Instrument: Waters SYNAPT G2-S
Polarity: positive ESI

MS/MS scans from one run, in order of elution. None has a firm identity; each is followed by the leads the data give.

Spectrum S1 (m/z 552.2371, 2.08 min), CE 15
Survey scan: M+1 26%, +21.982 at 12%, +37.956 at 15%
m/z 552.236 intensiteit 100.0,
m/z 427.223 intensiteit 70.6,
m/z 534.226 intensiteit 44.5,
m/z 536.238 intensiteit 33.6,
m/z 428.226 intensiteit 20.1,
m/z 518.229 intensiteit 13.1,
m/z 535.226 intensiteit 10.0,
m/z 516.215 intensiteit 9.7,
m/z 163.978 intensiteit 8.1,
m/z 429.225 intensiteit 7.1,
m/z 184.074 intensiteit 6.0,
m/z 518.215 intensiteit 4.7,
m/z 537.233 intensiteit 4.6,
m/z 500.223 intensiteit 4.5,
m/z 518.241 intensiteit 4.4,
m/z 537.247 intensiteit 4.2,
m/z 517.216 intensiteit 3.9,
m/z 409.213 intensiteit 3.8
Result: Tentative composition C26H43KNO7S+. Another ion of the same compound would help confirm this.
Peak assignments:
163.978: C2H7KNO3S+
184.074: C7H15KNO2+
409.213: C24H34KO3+
427.223: C24H36KO4+
429.225: C20H38KO7+
534.226: C26H41KNO6S+
552.236: precursor

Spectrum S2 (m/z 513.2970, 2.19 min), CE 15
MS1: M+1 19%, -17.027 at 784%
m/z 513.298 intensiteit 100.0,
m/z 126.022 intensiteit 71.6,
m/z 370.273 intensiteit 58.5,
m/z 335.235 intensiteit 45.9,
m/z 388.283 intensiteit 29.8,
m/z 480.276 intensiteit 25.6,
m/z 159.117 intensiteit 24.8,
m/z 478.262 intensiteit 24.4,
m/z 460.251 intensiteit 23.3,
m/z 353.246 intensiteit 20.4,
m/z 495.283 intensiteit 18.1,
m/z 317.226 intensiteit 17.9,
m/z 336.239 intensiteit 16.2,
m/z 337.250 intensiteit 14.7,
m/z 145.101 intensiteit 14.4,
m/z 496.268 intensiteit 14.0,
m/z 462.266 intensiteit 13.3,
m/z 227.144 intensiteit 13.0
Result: Tentative composition C26H45N2O6S+.
Possible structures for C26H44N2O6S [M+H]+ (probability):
CC(CCC(=O)NCCS(=O)(=O)O)C1CCC2C3C(=NO)CC4CC(O)CCC4(C)C3CCC12C (in silico) 12%
other 88%
Peak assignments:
126.022: C2H8NO3S+
145.101: C11H13+
159.117: C12H15+
227.144: C16H19O+
337.250: C19H33N2O3+
370.273: C24H36NO2+
388.283: C24H38NO3+
460.251: C26H38NO4S+
478.262: C26H40NO5S+
513.298: precursor

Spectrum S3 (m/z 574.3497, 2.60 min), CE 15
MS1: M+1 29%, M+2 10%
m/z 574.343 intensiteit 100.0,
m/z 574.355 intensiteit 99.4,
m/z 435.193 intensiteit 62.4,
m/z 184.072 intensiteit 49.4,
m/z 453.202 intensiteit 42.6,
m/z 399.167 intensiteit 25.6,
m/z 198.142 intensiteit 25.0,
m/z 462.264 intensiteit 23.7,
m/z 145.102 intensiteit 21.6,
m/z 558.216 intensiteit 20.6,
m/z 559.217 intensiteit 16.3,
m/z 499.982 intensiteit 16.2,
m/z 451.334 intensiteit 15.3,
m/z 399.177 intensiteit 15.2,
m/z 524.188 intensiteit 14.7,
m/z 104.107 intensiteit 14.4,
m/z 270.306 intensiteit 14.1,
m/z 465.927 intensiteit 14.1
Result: Low-mass fragments fit 145.102 C11H13+, 104.107 C5H14NO+. Formula: undetermined. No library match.

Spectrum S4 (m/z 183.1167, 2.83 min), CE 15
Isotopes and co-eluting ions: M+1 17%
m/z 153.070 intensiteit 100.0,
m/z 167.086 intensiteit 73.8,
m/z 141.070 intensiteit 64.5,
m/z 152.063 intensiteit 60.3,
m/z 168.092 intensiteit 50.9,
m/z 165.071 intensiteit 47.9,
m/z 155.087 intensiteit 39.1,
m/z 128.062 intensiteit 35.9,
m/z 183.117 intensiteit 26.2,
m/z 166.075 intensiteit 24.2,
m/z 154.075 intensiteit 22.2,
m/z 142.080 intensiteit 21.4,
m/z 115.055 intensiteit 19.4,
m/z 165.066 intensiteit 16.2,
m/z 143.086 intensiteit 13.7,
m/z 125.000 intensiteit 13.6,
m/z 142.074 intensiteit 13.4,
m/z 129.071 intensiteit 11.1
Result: Tentative composition C14H15+. May be an in-source fragment.
Peak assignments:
115.055: C9H7+
128.062: C10H8+•
141.070: C11H9+
143.086: C11H11+
153.070: C12H9+
155.087: C12H11+
167.086: C13H11+
168.092: C13H12+•
183.117: precursor

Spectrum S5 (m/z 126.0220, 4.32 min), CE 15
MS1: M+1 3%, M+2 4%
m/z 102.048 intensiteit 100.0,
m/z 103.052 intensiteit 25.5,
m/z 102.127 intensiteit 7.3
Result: Tentative composition C2H8NO3S+. May be an in-source fragment. Much of the strong signal is not assigned to this ion.

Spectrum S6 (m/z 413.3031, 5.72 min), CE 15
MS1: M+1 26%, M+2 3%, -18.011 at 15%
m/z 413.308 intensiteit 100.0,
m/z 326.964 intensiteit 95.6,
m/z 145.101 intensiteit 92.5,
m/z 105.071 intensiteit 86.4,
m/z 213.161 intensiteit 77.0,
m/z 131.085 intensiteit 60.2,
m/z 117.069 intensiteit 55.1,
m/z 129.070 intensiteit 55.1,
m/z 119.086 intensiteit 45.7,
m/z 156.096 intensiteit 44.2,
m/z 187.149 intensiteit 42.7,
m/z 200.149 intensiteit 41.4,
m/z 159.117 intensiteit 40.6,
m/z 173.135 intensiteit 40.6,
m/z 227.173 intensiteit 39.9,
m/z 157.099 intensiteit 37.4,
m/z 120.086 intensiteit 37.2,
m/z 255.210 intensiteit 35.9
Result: Tentative composition C27H41O3+.

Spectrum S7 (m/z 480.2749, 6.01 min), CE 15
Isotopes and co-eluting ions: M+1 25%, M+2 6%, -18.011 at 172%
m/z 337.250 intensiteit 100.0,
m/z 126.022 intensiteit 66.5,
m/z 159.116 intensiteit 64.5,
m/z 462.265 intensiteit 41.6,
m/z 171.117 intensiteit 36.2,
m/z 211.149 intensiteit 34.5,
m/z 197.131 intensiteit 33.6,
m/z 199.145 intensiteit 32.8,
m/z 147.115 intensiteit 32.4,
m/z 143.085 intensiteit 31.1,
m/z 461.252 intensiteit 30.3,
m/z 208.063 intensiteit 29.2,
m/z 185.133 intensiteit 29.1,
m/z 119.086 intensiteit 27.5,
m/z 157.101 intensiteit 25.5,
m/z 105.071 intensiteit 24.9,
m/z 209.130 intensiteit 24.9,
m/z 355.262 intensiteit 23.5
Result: Tentative composition C26H42NO5S+. Class: Steroids and steroid derivatives.
Peak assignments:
105.071: C8H9+
119.086: C9H11+
126.022: C2H8NO3S+
143.085: C11H11+
157.101: C12H13+
159.116: C12H15+
171.117: C13H15+
185.133: C14H17+
211.149: C16H19+
355.262: C24H35O2+
462.265: C26H40NO4S+

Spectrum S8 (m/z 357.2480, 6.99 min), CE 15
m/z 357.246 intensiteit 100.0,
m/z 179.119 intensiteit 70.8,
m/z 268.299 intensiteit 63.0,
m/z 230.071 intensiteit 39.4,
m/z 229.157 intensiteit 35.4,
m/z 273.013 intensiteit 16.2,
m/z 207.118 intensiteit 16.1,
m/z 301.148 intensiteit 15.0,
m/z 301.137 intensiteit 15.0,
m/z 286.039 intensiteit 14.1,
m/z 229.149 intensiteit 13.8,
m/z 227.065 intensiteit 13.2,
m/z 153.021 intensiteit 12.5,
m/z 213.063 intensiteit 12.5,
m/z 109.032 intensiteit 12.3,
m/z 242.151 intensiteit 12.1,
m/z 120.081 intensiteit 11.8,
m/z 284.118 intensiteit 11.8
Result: Low-mass fragments fit 120.081 C8H10N+. Formula: undetermined. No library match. The spectrum may be mixed.
